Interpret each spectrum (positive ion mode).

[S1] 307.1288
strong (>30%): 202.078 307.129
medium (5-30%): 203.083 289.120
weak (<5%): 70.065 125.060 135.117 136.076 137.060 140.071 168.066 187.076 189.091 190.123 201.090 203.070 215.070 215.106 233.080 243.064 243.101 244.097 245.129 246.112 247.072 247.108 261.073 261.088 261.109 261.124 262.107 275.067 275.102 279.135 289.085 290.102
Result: Tentative composition C15H19N2O5+. RT = 149 s

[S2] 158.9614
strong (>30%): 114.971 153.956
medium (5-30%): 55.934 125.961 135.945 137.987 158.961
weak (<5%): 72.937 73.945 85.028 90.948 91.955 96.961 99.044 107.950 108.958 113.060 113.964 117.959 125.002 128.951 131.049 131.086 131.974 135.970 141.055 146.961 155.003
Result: Reads as inorganic or metal-containing ion. (p = 0.80). RT = 148 s

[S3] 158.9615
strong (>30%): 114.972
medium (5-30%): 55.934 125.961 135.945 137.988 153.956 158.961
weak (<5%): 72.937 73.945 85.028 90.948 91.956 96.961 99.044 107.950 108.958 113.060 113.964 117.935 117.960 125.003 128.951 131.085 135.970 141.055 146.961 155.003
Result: Reads as inorganic or metal-containing ion. (p = 0.80). RT = 143 s

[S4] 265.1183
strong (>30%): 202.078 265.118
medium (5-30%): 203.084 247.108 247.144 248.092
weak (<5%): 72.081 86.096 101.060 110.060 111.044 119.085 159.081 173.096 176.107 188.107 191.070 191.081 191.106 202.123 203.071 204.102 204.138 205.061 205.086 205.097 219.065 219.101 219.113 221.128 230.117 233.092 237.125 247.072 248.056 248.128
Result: Tentative composition C13H17N2O4+. RT = 143 s

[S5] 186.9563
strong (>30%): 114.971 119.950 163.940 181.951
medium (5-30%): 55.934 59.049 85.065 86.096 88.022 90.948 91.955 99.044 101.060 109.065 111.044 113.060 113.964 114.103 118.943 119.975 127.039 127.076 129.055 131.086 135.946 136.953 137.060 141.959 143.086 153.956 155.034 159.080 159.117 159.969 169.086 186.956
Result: Reads as inorganic or metal-containing ion. (p = 0.80). RT = 148 s

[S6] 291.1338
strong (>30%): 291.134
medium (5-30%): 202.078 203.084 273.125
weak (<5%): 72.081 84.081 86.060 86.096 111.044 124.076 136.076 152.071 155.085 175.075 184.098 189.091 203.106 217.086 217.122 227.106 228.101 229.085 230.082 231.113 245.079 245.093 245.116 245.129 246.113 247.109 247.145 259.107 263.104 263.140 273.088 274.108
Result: Tentative composition C15H19N2O4+. This spectrum alone may not be enough to confirm it. RT = 146 s

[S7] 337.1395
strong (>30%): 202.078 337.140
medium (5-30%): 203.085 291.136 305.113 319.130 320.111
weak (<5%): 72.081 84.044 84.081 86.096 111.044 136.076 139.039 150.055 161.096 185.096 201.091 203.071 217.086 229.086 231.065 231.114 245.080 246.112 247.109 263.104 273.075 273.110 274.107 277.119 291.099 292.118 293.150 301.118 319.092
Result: Tentative composition C16H21N2O6+. This scan alone may not settle the call. RT = 144 s

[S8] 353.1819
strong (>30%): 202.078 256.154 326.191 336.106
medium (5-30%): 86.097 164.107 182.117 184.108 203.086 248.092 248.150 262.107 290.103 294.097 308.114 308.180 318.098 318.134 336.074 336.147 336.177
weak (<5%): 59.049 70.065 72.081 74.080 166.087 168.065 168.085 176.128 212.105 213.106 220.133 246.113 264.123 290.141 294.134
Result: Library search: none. No confident formula. Small ions: 164.107 C10H14NO+, 86.097 C5H12N+. RT = 149 s

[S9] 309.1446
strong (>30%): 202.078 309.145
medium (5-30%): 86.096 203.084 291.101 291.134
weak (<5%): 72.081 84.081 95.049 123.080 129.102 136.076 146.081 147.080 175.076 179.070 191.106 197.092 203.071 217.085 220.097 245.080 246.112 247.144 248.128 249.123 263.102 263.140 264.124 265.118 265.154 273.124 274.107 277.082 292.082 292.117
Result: Tentative composition C15H21N2O5+. RT = 142 s

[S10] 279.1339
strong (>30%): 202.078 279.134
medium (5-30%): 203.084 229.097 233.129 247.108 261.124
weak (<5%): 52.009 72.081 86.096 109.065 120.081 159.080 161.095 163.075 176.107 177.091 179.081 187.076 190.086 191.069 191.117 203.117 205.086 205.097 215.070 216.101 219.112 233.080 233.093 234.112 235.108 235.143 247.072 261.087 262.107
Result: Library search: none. No confident formula. Losses from the precursor: H2O to 261.124, CH4O to 247.108, CH2O2 to 233.129. Small ions: 109.065 C7H9O+. RT = 147 s

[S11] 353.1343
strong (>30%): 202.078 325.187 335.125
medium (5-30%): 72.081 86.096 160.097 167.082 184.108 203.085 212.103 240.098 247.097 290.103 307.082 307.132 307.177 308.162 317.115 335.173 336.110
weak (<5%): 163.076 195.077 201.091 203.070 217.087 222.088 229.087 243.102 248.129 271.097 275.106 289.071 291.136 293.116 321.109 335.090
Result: Tentative composition C16H21N2O7+. This spectrum alone may not be enough to confirm it. RT = 147 s

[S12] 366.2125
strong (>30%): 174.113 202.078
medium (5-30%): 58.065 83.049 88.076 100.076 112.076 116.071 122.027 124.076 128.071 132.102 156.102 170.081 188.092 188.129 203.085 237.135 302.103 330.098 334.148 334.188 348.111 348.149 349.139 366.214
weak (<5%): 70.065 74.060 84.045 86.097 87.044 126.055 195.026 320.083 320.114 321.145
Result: Likely formula C16H31NO8 ([M+H]+, ion C16H32NO8+). RT = 144 s

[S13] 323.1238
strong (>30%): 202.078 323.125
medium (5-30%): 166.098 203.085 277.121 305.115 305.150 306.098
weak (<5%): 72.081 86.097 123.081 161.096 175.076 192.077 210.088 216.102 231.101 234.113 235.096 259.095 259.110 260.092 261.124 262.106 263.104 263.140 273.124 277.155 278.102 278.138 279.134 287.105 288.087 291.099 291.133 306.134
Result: The ion is C15H19N2O6+. This scan alone may not settle the call. RT = 145 s

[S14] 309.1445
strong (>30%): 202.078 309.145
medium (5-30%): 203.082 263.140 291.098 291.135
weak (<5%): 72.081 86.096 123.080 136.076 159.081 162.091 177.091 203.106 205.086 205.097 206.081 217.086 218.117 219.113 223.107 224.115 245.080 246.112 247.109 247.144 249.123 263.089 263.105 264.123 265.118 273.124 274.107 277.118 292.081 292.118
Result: Tentative composition C15H21N2O5+. RT = 149 s

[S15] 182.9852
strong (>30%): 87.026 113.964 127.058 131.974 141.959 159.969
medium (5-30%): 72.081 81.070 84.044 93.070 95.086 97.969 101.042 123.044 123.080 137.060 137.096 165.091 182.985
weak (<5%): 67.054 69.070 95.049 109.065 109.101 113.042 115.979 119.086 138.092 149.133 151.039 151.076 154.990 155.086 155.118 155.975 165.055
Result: Reads as iron adduct ion (FeC5H7N2O2+). (p = 0.67). RT = 148 s

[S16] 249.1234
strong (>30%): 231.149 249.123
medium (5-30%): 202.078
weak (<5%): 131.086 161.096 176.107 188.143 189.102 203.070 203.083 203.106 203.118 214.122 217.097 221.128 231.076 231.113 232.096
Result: Tentative composition C13H17N2O3+. This ion alone may not settle the call. RT = 142 s

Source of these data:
Listed for the study as a whole: Synechococcus, environmental samples
Instrument: Orbitrap Exploris 480
Material: marine DOM extract only
Method: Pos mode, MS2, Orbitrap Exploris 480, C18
Data set: DOM Interlab Ring Trial LCMS - Lab 26
